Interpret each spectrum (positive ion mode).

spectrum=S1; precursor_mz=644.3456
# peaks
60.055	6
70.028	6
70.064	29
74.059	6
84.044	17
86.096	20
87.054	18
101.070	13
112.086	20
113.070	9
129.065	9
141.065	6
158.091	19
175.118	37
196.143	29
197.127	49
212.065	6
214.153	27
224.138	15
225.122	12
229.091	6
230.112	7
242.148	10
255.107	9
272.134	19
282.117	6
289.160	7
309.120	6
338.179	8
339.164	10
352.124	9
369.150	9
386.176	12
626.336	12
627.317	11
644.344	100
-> Losses from the precursor: NH3 to 627.317. Low-mass fragments fit 158.091 C6H12N3O2+, 141.065 C6H9N2O2+, 129.065 C5H9N2O2+, 113.070 C5H9N2O+, 112.086 C5H10N3+, 101.070 C4H9N2O+, 87.054 C3H7N2O+, 86.096 C5H12N+, 84.044 C4H6NO+, 74.059 C3H8NO+, 70.064 C4H8N+, 70.028 C3H4NO+. Tentative formulas, best first: C29H50N5O11+ (100% of fragment height); C33H50N5O6S+ (96% of fragment height). Retention 451 s.

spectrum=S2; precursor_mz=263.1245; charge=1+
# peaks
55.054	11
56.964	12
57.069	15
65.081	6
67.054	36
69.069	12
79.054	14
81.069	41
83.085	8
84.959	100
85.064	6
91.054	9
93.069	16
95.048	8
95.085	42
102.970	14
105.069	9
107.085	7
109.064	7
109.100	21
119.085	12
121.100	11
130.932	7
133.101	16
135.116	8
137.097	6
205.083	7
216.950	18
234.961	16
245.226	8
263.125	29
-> Low-mass fragments fit 135.116 C10H15+, 133.101 C10H13+, 121.100 C9H13+, 119.085 C9H11+, 109.100 C8H13+, 109.064 C7H9O+, 107.085 C8H11+, 105.069 C8H9+, 95.085 C7H11+, 95.048 C6H7O+, 93.069 C7H9+, 91.054 C7H7+, 85.064 C5H9O+, 83.085 C6H11+, 81.069 C6H9+, 79.054 C6H7+, 69.069 C5H9+, 67.054 C5H7+, 57.069 C4H9+, 55.054 C4H7+. Retention 597 s.

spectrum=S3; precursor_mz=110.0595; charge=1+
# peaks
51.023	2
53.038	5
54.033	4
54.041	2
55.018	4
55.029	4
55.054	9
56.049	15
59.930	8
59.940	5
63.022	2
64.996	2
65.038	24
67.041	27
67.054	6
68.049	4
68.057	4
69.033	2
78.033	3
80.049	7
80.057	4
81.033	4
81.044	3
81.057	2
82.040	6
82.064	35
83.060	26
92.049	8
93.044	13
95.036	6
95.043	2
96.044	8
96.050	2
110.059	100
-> Ion C6H8NO+, likely [M+H]+ of C6H7NO; structure open. Retention 561 s.
Assigned peaks: 110.059 C6H8NO+ precursor; 96.044 C5H6NO+ loss of CH2; 95.036 C5H5NO+•; 92.049 C6H6N+ loss of H2O; 82.064 C5H8N+ loss of CO; 81.033 C5H5O+ loss of CH3N; 80.049 C5H6N+ loss of CH2O; 78.033 C5H4N+ loss of CH4O; 69.033 C4H5O+ loss of C2H3N; 68.049 C4H6N+ loss of C2H2O; 67.054 C5H7+ loss of HNCO; 65.038 C5H5+ loss of CH3NO; 63.022 C5H3+ loss of CH5NO; 56.049 C3H6N+ loss of C3H2O; 55.054 C4H7+ loss of C2HNO; 55.018 C3H3O+ loss of C3H5N; 54.033 C3H4N+ loss of C3H4O; 53.038 C4H5+ loss of C2H3NO; 51.023 C4H3+ loss of C2H5NO

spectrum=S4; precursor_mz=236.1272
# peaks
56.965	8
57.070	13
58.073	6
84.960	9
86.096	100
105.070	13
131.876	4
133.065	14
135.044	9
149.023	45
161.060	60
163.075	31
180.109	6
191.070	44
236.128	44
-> Low-mass fragments fit 86.096 C5H12N+, 57.070 C4H9+. Retention 491 s.

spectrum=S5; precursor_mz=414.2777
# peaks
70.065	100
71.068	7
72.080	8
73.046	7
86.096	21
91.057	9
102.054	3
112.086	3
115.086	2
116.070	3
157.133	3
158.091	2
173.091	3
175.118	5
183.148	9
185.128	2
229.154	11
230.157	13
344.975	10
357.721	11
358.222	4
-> Ion C20H37N4O5+, likely [M+H]+ of C20H36N4O5; structure open. Likely class: Polypeptides. What was isolated is the M+1 isotope of that ion. Retention 620 s.

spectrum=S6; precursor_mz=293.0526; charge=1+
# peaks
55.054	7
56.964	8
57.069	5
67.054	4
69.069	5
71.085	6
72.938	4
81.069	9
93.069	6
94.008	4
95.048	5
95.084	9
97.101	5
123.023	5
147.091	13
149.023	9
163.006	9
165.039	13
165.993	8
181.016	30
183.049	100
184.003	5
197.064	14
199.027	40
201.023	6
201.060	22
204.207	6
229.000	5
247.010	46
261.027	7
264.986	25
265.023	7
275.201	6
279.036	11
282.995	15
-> Losses from the precursor: C2H6O to 247.010. Low-mass fragments fit 81.069 C6H9+, 71.085 C5H11+, 57.069 C4H9+, 55.054 C4H7+. Retention 514 s.

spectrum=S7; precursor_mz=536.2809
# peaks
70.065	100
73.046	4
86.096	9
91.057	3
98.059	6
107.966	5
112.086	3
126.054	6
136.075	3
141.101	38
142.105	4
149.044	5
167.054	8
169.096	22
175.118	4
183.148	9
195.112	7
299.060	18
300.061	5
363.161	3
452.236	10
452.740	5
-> Low-mass fragments fit 169.096 C8H13N2O2+, 149.044 C6H5N4O+, 141.101 C7H13N2O+, 126.054 C6H8NO2+, 98.059 C5H8NO+, 86.096 C5H12N+, 70.065 C4H8N+. Retention 473 s.

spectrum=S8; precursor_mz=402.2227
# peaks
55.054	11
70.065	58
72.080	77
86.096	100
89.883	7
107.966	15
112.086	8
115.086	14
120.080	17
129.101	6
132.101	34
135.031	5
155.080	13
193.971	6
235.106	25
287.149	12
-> Low-mass fragments fit 155.080 C7H11N2O2+, 132.101 C6H14NO2+, 129.101 C6H13N2O+, 120.080 C8H10N+, 115.086 C5H11N2O+, 112.086 C5H10N3+, 86.096 C5H12N+, 72.080 C4H10N+, 70.065 C4H8N+, 55.054 C4H7+. Tentative formulas, best first: C19H36N3O2S2+ (85% of fragment height). Retention 689 s.

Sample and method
Organism or sample type: Homo sapiens
MS platform: Orbitrap Fusion Lumos
Study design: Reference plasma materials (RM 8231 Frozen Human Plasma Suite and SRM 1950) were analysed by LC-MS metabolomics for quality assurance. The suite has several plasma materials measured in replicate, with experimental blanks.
Sample: material: plasma (NIST RM 8231 suite); method: C18 HSS T3, positive mode; group: suite 3 material B; extract: cold ethanol protein precipitation
Title: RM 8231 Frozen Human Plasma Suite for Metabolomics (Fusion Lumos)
